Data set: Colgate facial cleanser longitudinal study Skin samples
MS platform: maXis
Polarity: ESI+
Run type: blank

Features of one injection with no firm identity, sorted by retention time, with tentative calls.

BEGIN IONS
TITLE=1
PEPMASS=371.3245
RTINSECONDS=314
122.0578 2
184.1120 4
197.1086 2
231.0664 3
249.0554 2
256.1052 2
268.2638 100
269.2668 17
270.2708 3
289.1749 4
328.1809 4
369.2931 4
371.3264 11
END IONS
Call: Best ion formula, uncertain: C21H43N2O3+. This scan alone may not settle the call. Confidence 0.80.

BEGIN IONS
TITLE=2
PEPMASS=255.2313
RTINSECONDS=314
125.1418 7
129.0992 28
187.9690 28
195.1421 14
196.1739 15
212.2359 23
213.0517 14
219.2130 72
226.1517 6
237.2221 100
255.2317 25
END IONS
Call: Ion C16H31O2+, likely [M+H]+ of C16H30O2; structure open.

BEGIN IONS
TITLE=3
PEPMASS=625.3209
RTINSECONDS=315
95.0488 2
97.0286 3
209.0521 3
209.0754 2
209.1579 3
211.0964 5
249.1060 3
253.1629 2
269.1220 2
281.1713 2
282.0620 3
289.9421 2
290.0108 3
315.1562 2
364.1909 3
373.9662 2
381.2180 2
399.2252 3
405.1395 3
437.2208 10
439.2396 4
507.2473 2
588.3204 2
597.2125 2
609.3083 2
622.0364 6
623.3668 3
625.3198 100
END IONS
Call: Best ion formula, uncertain: C30H50NaO12+. This scan alone may not settle the call.

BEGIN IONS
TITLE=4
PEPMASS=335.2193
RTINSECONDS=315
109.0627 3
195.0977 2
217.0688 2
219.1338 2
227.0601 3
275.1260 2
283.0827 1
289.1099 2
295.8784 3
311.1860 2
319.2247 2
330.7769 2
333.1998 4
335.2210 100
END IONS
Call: Best ion formula, uncertain: C18H32NaO4+. This scan alone may not settle the call.

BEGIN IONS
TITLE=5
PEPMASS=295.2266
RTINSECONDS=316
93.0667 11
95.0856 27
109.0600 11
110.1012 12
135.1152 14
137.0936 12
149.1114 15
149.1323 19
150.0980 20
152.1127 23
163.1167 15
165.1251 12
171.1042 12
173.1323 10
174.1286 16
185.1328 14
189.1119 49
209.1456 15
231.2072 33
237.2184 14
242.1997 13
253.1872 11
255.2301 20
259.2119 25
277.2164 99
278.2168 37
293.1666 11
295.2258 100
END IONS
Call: The ion is C18H31O3+. Much of the strong signal is not assigned to this ion.

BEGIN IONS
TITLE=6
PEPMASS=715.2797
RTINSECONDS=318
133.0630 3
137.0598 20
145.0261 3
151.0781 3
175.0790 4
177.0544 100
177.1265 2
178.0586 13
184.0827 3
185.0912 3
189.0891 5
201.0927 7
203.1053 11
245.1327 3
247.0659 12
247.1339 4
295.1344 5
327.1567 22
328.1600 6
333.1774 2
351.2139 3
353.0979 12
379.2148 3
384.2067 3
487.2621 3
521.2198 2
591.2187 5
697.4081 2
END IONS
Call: Likely COc1cc(C=CC(=O)OCC(Cc2ccc(O)c(OC)c2)C(COC(=O)C=Cc2ccc(O)c(OC)c2)Cc2ccc(O)c(OC)c2)ccc1O (C40H42O12, [M+H]+). Class: Dibenzylbutane lignans. Confidence 0.71.
Structure candidates for C40H42O12 [M+H]+, most likely first: COc1cc(C=CC(=O)OCC(Cc2ccc(O)c(OC)c2)C(COC(=O)C=Cc2ccc(O)c(OC)c2)Cc2ccc(O)c(OC)c2)ccc1O, p=0.71; COc1ccc(C=CC(=O)OCC(Cc2ccc(O)c(OC)c2)C(COC(=O)C=Cc2ccc(O)c(OC)c2)Cc2ccc(O)c(OC)c2)cc1O, p=0.04; other, p=0.25

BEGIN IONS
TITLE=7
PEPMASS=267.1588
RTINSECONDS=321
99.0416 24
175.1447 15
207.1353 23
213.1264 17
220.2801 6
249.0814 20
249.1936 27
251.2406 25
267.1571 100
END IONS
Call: Best ion formula, uncertain: C15H23O4+. This scan alone may not settle the call.

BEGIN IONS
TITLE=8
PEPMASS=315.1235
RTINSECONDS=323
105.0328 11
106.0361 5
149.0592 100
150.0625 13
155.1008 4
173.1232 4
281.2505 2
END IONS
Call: Ion C18H19O5+, likely [M+H]+ of C18H18O5; structure open. This scan alone may not settle the call. Confidence 0.81.
Structure candidates for C18H18O5 [M+H]+, most likely first: Diethylene glycol dibenzoate, O=C(OCCOCCOC(=O)c1ccccc1)c1ccccc1, p=0.25; other, p=0.75

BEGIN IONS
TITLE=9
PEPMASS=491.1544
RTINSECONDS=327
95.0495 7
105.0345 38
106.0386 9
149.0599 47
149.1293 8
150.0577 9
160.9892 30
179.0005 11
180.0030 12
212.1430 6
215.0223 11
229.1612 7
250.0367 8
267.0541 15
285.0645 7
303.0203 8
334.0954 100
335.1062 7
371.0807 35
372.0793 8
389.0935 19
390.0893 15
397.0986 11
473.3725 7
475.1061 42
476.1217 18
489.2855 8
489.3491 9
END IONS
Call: Best ion formula, uncertain: C24H27O11+. This scan alone may not settle the call. Much of the strong signal is not assigned to this ion.

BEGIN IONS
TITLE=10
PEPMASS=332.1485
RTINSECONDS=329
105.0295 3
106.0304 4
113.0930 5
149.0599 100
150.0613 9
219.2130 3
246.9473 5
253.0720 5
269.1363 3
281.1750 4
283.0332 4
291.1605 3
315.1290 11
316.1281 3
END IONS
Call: Ion C18H22NO5+, likely [M+NH4]+ of C18H18O5; structure open. This scan alone may not settle the call. Confidence 0.71.
Structure candidates for C18H18O5 [M+NH4]+, most likely first: Diethylene glycol dibenzoate, O=C(OCCOCCOC(=O)c1ccccc1)c1ccccc1, p=0.32; other, p=0.68

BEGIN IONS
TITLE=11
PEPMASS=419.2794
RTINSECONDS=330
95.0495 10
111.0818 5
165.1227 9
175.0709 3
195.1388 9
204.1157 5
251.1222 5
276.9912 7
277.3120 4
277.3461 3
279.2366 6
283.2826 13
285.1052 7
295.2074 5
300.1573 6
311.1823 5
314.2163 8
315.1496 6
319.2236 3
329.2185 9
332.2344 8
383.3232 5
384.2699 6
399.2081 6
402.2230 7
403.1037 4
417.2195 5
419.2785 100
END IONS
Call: Best ion formula, uncertain: C25H39O5+. This scan alone may not settle the call.

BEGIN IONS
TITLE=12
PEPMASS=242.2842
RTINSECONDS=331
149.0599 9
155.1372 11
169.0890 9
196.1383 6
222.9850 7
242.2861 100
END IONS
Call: Best ion formula, uncertain: C16H36N+.

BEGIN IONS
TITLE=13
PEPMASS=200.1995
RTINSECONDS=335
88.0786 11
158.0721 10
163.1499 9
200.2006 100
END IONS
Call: The ion is C12H26NO+. This scan alone may not settle the call.

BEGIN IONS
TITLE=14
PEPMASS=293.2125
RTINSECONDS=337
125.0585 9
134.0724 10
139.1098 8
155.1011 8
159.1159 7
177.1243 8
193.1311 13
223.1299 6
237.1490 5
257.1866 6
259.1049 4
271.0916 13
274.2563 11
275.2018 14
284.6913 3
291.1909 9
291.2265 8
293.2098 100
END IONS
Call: The ion is C18H29O3+. This scan alone may not settle the call.

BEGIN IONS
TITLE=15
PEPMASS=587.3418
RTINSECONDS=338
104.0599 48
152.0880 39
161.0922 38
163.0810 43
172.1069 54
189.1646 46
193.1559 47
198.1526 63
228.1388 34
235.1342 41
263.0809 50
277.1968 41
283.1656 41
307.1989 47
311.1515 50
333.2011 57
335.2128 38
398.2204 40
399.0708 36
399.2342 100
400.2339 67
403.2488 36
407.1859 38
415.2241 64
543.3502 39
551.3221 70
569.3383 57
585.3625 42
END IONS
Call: Best ion formula, uncertain: C30H51O11+. This scan alone may not settle the call. Much of the strong signal is not assigned to this ion.

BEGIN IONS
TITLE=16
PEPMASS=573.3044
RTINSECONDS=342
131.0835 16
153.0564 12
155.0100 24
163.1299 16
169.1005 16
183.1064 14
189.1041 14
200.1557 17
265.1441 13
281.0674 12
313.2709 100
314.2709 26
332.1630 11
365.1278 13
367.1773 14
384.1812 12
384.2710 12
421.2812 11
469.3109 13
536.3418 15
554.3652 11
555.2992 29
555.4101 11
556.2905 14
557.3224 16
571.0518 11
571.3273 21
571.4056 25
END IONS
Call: Best ion formula, uncertain: C25H50O12P+. This scan alone may not settle the call.

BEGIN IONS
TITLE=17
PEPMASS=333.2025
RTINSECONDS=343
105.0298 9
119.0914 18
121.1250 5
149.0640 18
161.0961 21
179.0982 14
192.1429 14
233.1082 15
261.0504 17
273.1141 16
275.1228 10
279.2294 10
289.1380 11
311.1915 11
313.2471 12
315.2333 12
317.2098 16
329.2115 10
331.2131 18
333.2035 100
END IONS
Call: Best ion formula, uncertain: C20H29O4+. This scan alone may not settle the call.

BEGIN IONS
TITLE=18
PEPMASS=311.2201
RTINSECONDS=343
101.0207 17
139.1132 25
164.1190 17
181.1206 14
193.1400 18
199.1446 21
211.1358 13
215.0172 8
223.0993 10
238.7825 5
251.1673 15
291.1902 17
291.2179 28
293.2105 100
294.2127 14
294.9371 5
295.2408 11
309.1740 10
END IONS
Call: The ion is C18H31O4+. This scan alone may not settle the call.

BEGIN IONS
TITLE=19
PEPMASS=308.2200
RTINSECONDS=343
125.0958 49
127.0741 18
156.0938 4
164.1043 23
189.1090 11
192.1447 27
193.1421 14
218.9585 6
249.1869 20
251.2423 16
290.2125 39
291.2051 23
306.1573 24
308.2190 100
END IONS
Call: Best ion formula, uncertain: C18H30NO3+. This scan alone may not settle the call.
